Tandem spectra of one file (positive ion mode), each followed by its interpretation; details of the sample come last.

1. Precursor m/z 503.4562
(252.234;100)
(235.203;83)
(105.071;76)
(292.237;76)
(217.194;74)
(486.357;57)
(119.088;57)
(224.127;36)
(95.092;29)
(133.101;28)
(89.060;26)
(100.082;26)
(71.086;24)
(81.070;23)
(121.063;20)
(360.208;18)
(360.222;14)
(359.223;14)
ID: Tentative composition C32H59N2O2+. This ion alone may not settle the call. RT 463 s.

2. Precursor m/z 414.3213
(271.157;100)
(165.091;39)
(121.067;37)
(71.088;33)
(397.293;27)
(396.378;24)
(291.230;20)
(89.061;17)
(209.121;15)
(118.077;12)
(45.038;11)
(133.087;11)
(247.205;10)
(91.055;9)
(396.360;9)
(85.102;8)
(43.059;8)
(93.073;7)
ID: Tentative composition C23H44NO5+. This scan alone may not settle the call. Much of the strong signal is not assigned to this ion. RT 467 s.

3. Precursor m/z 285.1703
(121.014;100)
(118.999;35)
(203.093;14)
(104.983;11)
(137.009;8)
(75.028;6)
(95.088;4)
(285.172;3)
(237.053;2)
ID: Ranked ion formulas (unconfirmed): C15H25O5+, score 0.69. If right, neutral C15H24O5, [M+H]+. Under C15H25O5+: assigned ions: 203.093 C9H15O5+, 121.014 C3H5O5+, 118.999 C3H3O5+. RT 468 s.

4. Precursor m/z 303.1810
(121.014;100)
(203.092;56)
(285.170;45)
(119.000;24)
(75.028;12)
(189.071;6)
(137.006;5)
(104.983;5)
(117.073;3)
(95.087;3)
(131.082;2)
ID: Mass differences fit H2O to 285.170. Ranked ion formulas (unconfirmed): C16H23N4O2+, score 0.22. RT 468 s.

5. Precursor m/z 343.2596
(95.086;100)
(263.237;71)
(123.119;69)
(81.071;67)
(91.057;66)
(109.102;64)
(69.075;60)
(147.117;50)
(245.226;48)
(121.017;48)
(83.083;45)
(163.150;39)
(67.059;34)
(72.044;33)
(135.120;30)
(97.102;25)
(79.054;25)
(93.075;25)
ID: Tentative composition C18H35N2O4+. RT 468 s.

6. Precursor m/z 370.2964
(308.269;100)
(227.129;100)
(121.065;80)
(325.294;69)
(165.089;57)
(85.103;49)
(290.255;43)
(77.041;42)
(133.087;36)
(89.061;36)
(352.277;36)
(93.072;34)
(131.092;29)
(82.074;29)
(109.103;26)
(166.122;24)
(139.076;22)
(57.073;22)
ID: The ion is C21H40NO4+. This scan alone may not settle the call. RT 468 s.

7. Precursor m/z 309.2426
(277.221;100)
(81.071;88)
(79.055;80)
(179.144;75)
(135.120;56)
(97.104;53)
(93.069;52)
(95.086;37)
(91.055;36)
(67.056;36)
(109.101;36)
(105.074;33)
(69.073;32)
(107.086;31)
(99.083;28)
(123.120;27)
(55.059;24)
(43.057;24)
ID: The ion is C19H33O3+. RT 468 s.

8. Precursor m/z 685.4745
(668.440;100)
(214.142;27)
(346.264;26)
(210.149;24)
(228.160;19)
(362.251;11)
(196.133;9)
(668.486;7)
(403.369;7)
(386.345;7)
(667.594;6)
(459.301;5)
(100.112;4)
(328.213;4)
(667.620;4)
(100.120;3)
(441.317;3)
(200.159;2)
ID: C35H65N4O9+; most likely C35H61N3O9 as [M+NH4]+. No structure assigned. Likely class: Peptidomimetics. Estimated probability 0.85. RT 469 s.
Structure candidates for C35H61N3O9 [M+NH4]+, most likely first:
  CCC(C)C1C(=O)OC(C(C)C)C(=O)N(C)C(CC(C)C)C(=O)OC(C(C)C)C(=O)N(C)C(C(C)C)C(=O)OC(C(C)C)C(=O)N1C, p=0.06
  Enniatin A1, CCC(C)C1C(=O)OC(C(C)C)C(=O)N(C)C(C(C)CC)C(=O)OC(C(C)C)C(=O)N(C)C(C(C)C)C(=O)OC(C(C)C)C(=O)N1C, p=0.06
  CCC(C)C1OC(=O)C(C(C)C)N(C)C(=O)C(C(C)C)OC(=O)C(C(C)C)N(C)C(=O)C(C(C)C)OC(=O)C(CC(C)C)N(C)C1=O, p=0.04
  none of these, p=0.84
Annotated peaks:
  459.301 = C18H43N4O9+
  403.369 = C26H47N2O+
  386.345 = C26H44NO+
  362.251 = C25H32NO+
  228.160 = C12H22NO3+
  210.149 = C12H20NO2+
  196.133 = C11H18NO2+
  100.112 = C6H14N+

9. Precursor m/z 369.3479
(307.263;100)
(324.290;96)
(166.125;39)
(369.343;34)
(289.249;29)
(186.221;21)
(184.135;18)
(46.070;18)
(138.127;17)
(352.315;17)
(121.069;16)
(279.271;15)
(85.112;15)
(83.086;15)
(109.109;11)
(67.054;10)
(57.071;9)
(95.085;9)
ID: Mass differences fit C2H7N to 324.290. Small ions: 83.086 C6H11+, 67.054 C5H7+, 57.071 C4H9+. RT 469 s.

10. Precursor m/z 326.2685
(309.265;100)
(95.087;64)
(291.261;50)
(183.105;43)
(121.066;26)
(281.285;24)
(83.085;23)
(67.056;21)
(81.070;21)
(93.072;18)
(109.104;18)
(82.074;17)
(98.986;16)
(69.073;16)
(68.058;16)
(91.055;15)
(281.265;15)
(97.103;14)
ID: Tentative composition C19H36NO3+. Much of the strong signal is not assigned to this ion. RT 470 s.

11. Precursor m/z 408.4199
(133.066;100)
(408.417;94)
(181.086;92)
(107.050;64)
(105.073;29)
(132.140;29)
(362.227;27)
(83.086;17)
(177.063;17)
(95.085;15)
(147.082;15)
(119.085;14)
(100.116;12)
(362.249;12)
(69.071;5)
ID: Small ions: 95.085 C7H11+, 83.086 C6H11+, 69.071 C5H9+. RT 470 s.

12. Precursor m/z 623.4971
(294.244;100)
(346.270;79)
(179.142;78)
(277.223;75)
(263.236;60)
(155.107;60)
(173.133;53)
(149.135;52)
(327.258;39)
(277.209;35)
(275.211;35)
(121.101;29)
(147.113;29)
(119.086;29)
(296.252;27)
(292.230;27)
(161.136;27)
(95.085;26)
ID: Small ions: 173.133 C13H17+, 147.113 C6H15N2O2+, 119.086 C9H11+, 95.085 C7H11+. RT 470 s.

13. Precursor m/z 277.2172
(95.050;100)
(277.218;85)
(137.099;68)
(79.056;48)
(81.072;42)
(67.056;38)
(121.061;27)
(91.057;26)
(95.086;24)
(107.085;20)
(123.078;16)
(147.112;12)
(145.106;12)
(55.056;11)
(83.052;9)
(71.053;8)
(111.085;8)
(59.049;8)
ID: C18H29O2+; most likely C18H28O2 as [M+H]+. No structure assigned. Much of the strong signal is not assigned to this ion. RT 470 s.

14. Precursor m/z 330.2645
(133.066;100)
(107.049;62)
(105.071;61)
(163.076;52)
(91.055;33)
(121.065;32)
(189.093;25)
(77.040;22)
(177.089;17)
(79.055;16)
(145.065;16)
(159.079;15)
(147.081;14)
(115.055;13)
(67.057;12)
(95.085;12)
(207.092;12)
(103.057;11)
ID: Tentative composition C18H36NO4+. Estimated probability 0.77. RT 470 s.
Annotated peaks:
  163.076 = C10H11O2+
  147.081 = C10H11O+
  145.065 = C10H9O+
  133.066 = C9H9O+
  121.065 = C8H9O+
  115.055 = C9H7+
  107.049 = C7H7O+
  105.071 = C8H9+
  95.085 = C7H11+
  91.055 = C7H7+
  79.055 = C6H7+
  77.040 = C6H5+

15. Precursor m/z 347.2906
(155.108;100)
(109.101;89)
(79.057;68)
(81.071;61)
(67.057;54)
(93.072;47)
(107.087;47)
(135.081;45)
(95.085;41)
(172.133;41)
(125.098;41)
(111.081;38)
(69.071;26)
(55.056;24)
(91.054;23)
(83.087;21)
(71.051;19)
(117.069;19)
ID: Tentative composition C18H39N2O4+. Estimated probability 0.56. RT 472 s.
Annotated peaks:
  172.133 = C9H18NO2+
  155.108 = C9H15O2+
  135.081 = C9H11O+
  117.069 = C9H9+
  111.081 = C7H11O+
  109.101 = C8H13+
  107.087 = C8H11+
  95.085 = C7H11+
  91.054 = C7H7+
  83.087 = C6H11+
  81.071 = C6H9+
  69.071 = C5H9+

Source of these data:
Source given for the study: unidentified soil organisms
Acquired on: TripleTOF 5600
Run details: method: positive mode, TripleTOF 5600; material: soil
Title: Nitrogen deposition soil samples
Accession: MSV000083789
